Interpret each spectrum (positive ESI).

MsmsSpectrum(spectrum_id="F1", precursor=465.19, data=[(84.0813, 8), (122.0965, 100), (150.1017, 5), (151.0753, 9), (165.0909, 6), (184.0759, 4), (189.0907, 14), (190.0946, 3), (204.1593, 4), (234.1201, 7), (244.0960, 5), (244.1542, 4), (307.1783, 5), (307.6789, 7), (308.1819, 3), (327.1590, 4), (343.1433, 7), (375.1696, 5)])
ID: By mass alone: 122.0965 C8H12N+, 84.0813 C5H10N+. tR 4.8 min.

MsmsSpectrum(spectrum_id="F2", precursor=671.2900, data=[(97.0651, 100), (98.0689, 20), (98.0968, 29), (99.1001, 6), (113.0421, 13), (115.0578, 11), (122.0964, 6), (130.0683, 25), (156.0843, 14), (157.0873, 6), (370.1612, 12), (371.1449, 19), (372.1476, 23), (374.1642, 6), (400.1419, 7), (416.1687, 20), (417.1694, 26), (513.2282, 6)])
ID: By mass alone: 122.0964 C8H12N+, 98.0968 C6H12N+, 97.0651 C6H9O+. tR 4.8 min.

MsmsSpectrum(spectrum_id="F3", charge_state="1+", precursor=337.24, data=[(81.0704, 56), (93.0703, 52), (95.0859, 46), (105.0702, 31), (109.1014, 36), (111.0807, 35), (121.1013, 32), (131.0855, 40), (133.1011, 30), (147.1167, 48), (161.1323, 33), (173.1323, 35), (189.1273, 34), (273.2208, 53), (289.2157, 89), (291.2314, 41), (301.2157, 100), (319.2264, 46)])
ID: By mass alone: 147.1167 C11H15+, 93.0703 C7H9+, 81.0704 C6H9+. tR 4.9 min.

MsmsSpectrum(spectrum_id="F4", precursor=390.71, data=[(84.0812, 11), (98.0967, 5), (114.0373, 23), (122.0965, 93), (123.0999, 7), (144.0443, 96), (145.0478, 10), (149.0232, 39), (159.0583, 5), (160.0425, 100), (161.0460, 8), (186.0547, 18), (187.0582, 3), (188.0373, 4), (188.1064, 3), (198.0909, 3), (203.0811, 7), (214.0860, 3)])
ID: By mass alone: 122.0965 C8H12N+, 84.0812 C5H10N+. tR 4.9 min.

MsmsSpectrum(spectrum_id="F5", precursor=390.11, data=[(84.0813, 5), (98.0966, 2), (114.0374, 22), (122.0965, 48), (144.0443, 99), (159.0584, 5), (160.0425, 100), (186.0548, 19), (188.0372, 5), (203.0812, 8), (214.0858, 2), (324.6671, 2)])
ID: By mass alone: 122.0965 C8H12N+, 84.0813 C5H10N+. tR 4.9 min.

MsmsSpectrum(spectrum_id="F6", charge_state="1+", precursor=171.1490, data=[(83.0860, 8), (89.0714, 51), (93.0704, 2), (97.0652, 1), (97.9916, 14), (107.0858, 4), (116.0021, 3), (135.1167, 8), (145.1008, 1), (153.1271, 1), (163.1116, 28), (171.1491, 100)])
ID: By mass alone: 89.0714 C3H9N2O+, 83.0860 C6H11+. tR 5.0 min.

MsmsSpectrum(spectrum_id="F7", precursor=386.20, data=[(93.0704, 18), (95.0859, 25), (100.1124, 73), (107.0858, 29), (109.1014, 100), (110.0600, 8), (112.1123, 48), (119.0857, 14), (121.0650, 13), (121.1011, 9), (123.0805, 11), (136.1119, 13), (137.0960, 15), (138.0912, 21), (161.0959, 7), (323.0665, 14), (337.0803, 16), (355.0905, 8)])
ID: By mass alone: 112.1123 C7H14N+, 109.1014 C8H13+, 100.1124 C6H14N+. tR 5.0 min.

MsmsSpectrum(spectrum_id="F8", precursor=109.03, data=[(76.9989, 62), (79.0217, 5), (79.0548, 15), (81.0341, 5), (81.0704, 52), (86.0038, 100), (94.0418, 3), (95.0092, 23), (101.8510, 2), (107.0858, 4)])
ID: By mass alone: 81.0341 C5H5O+. tR 5.0 min.

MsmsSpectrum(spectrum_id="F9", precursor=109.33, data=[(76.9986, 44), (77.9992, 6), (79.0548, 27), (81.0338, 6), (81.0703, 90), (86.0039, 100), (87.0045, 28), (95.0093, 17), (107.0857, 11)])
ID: Unassigned. tR 5.1 min.

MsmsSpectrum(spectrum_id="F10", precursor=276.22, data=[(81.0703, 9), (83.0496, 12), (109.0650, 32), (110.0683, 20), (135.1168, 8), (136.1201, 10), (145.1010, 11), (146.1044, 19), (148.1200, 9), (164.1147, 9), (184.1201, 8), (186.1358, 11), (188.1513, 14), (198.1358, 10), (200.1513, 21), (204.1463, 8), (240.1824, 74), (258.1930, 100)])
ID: Unassigned. tR 5.1 min.

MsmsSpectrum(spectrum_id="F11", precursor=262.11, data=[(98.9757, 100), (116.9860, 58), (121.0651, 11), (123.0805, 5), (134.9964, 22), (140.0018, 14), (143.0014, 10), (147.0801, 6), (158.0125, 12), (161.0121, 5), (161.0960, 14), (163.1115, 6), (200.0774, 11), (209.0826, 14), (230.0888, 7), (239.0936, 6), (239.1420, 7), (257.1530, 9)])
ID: By mass alone: 123.0805 C8H11O+. tR 5.1 min.

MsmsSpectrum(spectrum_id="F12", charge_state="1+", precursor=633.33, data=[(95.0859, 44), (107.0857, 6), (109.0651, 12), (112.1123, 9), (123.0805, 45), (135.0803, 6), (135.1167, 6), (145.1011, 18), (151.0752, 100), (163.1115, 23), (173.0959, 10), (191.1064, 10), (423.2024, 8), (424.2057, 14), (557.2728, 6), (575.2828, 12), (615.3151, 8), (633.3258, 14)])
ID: By mass alone: 145.1011 C11H13+, 123.0805 C8H11O+, 95.0859 C7H11+. tR 5.2 min.

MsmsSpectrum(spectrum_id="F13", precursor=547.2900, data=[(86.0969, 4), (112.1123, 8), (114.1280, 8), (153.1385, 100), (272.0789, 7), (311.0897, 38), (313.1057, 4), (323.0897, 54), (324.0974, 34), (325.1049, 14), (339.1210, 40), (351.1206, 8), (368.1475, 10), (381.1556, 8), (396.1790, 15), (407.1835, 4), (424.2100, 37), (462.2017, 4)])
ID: By mass alone: 153.1385 C9H17N2+, 114.1280 C7H16N+, 112.1123 C7H14N+. tR 5.2 min.

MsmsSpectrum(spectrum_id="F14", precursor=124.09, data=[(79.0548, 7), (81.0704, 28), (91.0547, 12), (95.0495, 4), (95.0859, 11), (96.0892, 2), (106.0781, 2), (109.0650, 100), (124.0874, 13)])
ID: By mass alone: 109.0650 C7H9O+, 95.0859 C7H11+, 81.0704 C6H9+. tR 5.2 min.

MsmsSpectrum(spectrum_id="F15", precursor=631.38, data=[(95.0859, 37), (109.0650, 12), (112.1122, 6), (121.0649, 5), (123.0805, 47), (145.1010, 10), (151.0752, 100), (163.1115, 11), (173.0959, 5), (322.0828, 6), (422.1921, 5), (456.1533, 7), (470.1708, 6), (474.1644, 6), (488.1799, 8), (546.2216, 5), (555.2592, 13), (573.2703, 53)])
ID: By mass alone: 123.0805 C8H11O+, 109.0650 C7H9O+, 95.0859 C7H11+. tR 5.2 min.

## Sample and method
Instrument: Q Exactive
Study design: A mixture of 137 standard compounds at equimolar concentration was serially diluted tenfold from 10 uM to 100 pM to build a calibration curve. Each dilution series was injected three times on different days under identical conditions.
Material: mixture of 137 standard compounds
Dose: 10 uM
Run type: standard
Method: Q Exactive
Title: 137 Standarts QE No Background
